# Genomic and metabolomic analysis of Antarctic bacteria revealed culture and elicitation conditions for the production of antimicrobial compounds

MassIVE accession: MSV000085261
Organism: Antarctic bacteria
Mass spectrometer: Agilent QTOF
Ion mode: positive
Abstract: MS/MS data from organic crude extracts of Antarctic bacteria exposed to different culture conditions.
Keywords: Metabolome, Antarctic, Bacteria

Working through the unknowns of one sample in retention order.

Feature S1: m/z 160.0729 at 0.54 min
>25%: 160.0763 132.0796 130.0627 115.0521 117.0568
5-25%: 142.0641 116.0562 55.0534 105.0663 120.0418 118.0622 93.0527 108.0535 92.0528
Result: Precursor loses CH2O to 130.0627, CH3NO to 115.0521. Small ions: 93.0527 C3H9O3+, 55.0534 C4H7+.

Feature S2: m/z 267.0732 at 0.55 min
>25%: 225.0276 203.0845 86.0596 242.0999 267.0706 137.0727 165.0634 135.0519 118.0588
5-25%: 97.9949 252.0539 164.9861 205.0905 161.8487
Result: Precursor loses C3H6 to 225.0276. Small ions: 86.0596 C4H8NO+.

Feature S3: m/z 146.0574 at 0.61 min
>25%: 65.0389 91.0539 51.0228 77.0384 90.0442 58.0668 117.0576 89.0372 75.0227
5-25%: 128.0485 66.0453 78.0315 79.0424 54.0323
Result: Best ion formula, uncertain: C7H9NNaO+. A better scan would help confirm this.
Peak assignments: 91.0539: C7H7+ loss of H2NNaO; 78.0315: C3H5NNa+ loss of C4H4O; 77.0384: C6H5+ loss of CH4NNaO; 65.0389: C5H5+ loss of C2H4NNaO; 51.0228: C4H3+ loss of C3H6NNaO

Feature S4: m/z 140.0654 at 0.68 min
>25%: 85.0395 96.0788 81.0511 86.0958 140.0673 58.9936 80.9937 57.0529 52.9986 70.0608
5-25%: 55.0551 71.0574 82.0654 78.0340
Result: No annotation.

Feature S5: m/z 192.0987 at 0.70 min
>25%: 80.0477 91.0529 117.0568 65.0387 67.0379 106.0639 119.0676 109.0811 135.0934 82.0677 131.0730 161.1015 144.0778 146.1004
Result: Small ions: 65.0387 C5H5+.

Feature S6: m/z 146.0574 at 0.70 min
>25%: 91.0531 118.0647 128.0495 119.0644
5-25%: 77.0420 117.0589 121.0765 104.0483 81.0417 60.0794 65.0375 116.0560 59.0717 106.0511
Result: Precursor loses C2H2O to 104.0483.

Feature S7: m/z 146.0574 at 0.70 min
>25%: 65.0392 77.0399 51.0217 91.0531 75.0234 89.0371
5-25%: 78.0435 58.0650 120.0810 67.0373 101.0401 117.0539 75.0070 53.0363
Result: Best ion formula, uncertain: C7H9NNaO+.
Chance of each structure for C7H9NO [M+Na]+: COc1cccc(N)c1: 0.07; 4-(Methylamino)phenol, CNc1ccc(O)cc1: 0.04; none of these: 0.89
Peak assignments: 77.0399: C6H5+ loss of CH4NNaO; 65.0392: C5H5+ loss of C2H4NNaO; 58.0650: C3H8N+ loss of C4HNaO

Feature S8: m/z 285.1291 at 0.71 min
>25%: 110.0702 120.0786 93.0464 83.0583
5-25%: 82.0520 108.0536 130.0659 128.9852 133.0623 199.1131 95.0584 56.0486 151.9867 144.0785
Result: Precursor loses C8H13NO5 to 82.0520. Small ions: 56.0486 C3H6N+.

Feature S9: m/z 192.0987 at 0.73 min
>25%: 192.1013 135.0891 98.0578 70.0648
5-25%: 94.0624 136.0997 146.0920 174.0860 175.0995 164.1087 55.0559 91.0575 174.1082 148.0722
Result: Small ions: 70.0648 C4H8N+.

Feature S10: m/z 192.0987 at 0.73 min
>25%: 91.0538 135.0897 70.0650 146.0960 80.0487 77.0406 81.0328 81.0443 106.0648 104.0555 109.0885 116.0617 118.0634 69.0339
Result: Small ions: 70.0650 C4H8N+.

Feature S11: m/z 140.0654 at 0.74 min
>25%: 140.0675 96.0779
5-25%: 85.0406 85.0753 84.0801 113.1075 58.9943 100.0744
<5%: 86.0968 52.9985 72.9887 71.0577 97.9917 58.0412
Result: Unknown.

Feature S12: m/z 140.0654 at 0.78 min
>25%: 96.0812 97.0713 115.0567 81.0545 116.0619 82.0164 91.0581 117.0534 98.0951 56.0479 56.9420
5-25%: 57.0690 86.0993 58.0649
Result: Small ions: 57.0690 C4H9+, 56.0479 C3H6N+.

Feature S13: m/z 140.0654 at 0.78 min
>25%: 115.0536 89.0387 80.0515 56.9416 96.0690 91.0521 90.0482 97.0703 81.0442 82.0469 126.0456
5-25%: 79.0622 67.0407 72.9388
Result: No annotation.

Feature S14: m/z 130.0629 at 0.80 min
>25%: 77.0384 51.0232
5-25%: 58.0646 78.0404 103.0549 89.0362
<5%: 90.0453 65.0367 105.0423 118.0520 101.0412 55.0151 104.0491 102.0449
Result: Small ions: 51.0232 C4H3+.

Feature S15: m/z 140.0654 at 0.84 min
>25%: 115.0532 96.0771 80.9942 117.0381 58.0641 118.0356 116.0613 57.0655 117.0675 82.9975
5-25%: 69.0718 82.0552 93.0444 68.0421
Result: Small ions: 58.0641 C3H8N+.
